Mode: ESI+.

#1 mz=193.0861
58.0652:0.40 82.9336:0.09 91.0543:0.03 93.1033:0.03 96.0890:0.03 97.9963:0.03 107.0494:0.42[C7H7O+ loss of C4H6O2] 118.9545:0.09 119.9630:0.03 128.9874:0.06 135.0446:1.00[C8H7O2+ loss of C3H6O] 142.9780:0.04
Assignment: Tentative composition C11H13O3+. The call may need more than this one scan. Confidence 0.84. Eluted at 4.1 min.
Candidates for C11H12O3 [M+H]+, with the chance of each: Piperonyl acetone, CC(=O)CCc1ccc2c(c1)OCO2: 0.25; none of these: 0.75

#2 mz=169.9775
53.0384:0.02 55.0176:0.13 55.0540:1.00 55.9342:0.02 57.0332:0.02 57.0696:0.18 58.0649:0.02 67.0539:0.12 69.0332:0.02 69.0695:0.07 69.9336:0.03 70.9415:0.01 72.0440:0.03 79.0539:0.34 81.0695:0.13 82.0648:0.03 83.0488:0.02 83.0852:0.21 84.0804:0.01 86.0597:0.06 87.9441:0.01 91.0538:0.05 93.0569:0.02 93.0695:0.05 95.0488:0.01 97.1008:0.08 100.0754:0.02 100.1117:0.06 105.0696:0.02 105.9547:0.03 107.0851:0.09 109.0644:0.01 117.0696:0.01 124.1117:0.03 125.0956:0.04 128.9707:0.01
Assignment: Reads as inorganic or metal-containing ion. This scan alone may not settle the call. Confidence 0.78. Eluted at 4.2 min.

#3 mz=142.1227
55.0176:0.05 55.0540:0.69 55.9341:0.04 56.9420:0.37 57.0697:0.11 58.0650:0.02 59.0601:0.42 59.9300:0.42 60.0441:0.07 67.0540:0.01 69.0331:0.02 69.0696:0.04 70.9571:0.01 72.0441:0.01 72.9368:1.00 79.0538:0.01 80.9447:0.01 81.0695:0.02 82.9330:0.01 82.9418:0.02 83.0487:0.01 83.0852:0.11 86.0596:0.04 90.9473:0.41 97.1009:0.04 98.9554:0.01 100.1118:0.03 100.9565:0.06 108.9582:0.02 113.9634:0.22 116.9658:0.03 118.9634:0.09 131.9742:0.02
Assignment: The ion is C8H16NO+. Much of the strong signal is not assigned to this ion. Eluted at 4.2 min.

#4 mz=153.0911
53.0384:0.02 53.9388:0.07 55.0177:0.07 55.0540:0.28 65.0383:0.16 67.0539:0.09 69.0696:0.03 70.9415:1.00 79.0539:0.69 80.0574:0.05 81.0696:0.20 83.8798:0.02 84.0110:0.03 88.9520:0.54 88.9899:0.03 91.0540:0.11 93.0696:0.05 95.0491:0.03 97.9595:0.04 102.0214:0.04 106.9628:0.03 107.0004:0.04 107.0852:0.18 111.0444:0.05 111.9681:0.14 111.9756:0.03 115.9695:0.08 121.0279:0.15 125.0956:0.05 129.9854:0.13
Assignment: The ion is C9H13O2+. Much of the strong signal is not assigned to this ion. Eluted at 4.2 min.

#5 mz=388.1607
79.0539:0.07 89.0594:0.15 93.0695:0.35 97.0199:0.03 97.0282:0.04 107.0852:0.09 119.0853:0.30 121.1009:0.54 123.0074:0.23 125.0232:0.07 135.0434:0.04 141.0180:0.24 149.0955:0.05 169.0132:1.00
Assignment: Reads as metal adduct ion. Confidence 0.56. Eluted at 4.2 min.

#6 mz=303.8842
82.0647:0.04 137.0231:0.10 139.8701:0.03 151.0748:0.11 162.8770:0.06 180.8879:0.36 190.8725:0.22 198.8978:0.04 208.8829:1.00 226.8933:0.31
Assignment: Reads as inorganic or metal-containing ion. Confidence 0.80. Eluted at 4.3 min.

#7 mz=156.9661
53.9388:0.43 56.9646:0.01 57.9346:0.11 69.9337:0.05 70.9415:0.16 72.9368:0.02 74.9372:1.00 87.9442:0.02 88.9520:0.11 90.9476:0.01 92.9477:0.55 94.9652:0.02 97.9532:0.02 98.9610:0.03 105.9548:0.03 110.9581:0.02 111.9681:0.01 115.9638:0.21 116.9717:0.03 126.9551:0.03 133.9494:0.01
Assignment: Reads as inorganic or metal-containing ion. Confidence 0.80. Eluted at 4.3 min.

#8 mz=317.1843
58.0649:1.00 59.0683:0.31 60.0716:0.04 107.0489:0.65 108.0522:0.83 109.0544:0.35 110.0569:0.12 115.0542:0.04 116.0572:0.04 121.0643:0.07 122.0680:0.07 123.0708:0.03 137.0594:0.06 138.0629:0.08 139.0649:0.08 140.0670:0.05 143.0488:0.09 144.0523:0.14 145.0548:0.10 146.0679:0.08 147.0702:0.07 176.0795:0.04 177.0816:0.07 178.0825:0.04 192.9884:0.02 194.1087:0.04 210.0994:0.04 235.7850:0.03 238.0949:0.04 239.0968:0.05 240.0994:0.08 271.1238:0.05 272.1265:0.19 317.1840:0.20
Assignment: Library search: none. Formula: undetermined. Precursor loses C2H7N to 272.1265. By mass alone: 137.0594 C8H9O2+, 121.0643 C8H9O+, 107.0489 C7H7O+, 58.0649 C3H8N+. Eluted at 4.3 min.

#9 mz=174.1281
55.0540:0.06[C4H7+ loss of C8H9N] 55.9342:0.42 56.9347:0.18 57.0605:0.06 57.0698:0.09[C4H9+ loss of C8H7N] 65.8901:0.06 71.9290:0.11 72.9369:0.14 73.0282:0.07 73.9372:0.08 79.0536:0.06[C6H7+ loss of C6H9N] 90.9473:0.14 91.0539:0.19[C7H7+ loss of C5H9N] 106.0649:0.22[C7H8N+ loss of C5H8] 107.9503:0.09 117.0571:0.17[C8H7N+•] 118.0649:0.49[C8H8N+ loss of C4H8] 124.9783:0.06 130.0651:0.13[C9H8N+ loss of C3H8] 131.0728:0.14[C9H9N+•] 132.0804:1.00[C9H10N+ loss of C3H6] 144.0804:0.31[C10H10N+ loss of C2H6] 145.0883:0.30[C10H11N+•] 158.0960:0.17[C11H12N+ loss of CH4] 159.1037:0.19[C11H13N+•] 174.1277:0.25[C12H16N+ precursor]
Assignment: Likely formula C12H15N ([M+H]+, ion C12H16N+). Confidence 0.80. Eluted at 4.3 min.
Candidates for C12H15N [M+H]+, with the chance of each: 2,2,4-Trimethyl-1,2-dihydroquinoline, CC1=CC(C)(C)Nc2ccccc21: 0.46; 2,2,3-trimethyl-1H-quinoline, CC1=Cc2ccccc2NC1(C)C: 0.06; none of these: 0.48

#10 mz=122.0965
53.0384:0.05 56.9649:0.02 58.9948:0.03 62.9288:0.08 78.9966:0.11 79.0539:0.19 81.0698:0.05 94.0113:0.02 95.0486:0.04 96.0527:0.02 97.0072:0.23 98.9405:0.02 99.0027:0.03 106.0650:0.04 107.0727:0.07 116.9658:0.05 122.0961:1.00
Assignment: Likely formula C8H11N ([M+H]+, ion C8H12N+). Eluted at 4.4 min.

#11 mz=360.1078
65.0383:0.01 89.0384:0.02 91.0539:0.01 117.0332:0.08[C8H5O+] 121.0282:0.07[C7H5O2+] 145.0282:0.59[C9H5O2+] 149.0595:0.03 151.0752:0.02 163.0388:0.01 167.0337:0.73[C8H7O4+ loss of C10H11NO3] 177.0545:1.00[C10H9O3+ loss of C8H9NO4] 186.0550:0.01 194.0811:0.07[C10H12NO3+ loss of C8H6O4]
Assignment: Tentative composition C18H18NO7+. Confidence 0.79. Eluted at 4.4 min.

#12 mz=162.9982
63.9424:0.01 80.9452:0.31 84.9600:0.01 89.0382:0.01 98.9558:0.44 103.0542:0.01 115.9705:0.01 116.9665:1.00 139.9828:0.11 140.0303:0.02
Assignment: Reads as inorganic or metal-containing ion. Confidence 0.80. Eluted at 4.4 min.

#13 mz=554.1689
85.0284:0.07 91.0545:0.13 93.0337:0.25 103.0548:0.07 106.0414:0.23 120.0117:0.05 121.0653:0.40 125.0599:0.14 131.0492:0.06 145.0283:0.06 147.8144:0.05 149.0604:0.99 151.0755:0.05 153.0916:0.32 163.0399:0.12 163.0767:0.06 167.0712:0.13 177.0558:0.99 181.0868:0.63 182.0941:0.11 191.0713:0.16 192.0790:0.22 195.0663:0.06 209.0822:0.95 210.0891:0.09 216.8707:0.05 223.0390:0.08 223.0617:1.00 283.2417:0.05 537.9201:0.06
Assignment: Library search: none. Formula: undetermined. By mass alone: 125.0599 C7H9O2+, 93.0337 C6H5O+, 91.0545 C7H7+, 85.0284 C4H5O2+. Eluted at 4.4 min.

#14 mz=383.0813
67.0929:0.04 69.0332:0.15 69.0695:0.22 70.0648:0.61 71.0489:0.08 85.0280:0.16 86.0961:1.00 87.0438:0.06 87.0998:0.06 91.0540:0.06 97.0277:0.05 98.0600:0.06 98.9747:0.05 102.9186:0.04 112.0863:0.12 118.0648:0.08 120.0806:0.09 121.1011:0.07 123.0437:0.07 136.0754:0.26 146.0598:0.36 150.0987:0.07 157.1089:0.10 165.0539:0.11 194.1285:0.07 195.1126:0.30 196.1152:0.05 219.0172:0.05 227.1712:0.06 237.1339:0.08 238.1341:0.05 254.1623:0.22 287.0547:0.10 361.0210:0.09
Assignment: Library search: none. Tentative formulas, best first: C18H15N4O4S+, score 0.58. Top candidate: [M+H]+ of C18H14N4O4S. Under C18H15N4O4S+: fragments: 219.0172 C5H7N4O4S+, 165.0539 C9H9O3+, 146.0598 C9H8NO+, 136.0754 C8H10NO+, 123.0437 C7H7O2+, 120.0806 C8H10N+, 118.0648 C8H8N+, 98.9747 H3O4S+, 98.0600 C5H8NO+, 97.0277 C5H5O2+, 91.0540 C7H7+, 87.0438 C4H7O2+, 85.0280 C4H5O2+, 71.0489 C4H7O+, 70.0648 C4H8N+, 69.0332 C4H5O+. Eluted at 4.5 min.

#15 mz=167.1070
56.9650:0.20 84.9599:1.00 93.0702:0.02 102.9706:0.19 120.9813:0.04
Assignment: Tentative composition C10H15O2+. Much of the strong signal is not assigned to this ion. Eluted at 4.5 min.

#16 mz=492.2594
69.0332:0.05[C4H5O+] 85.0279:0.11[C4H5O2+] 87.0436:0.02 97.0279:0.03 107.0487:0.04[C7H7O+] 119.0486:0.02 121.0643:0.40[C8H9O+] 127.0386:0.03 133.0644:0.04[C9H9O+] 135.0801:0.03 139.0746:0.04 145.0643:0.04[C10H9O+] 147.0800:0.24[C10H11O+] 149.0593:0.02 151.0750:0.13[C9H11O2+] 159.0797:0.03 161.0956:0.05[C11H13O+] 163.0750:0.18[C10H11O2+] 165.0907:0.25[C10H13O2+] 173.0953:0.02 177.0908:0.04[C11H13O2+] 179.1064:0.02 191.1063:0.11[C12H15O2+] 197.0963:0.02 225.0902:0.02 225.1273:0.09[C16H17O+] 253.1222:0.11[C17H17O2+] 254.1290:0.02 256.1099:0.04 257.1539:0.02 270.1249:0.11[C17H18O3+•] 285.1487:1.00[C18H21O3+] 309.1477:0.02 327.1607:0.02 330.2059:0.05[C20H28NO3+ loss of C6H10O5] 492.2596:0.04[C26H38NO8+ precursor]
Assignment: Tentative composition C26H38NO8+. Confidence 0.90. Eluted at 4.5 min.

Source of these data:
Organism: Piper fimbriulatum
Study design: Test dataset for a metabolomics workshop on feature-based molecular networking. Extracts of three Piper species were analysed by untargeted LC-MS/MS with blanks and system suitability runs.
Method: Orbitrap ID-X, LC-MS/MS
Title: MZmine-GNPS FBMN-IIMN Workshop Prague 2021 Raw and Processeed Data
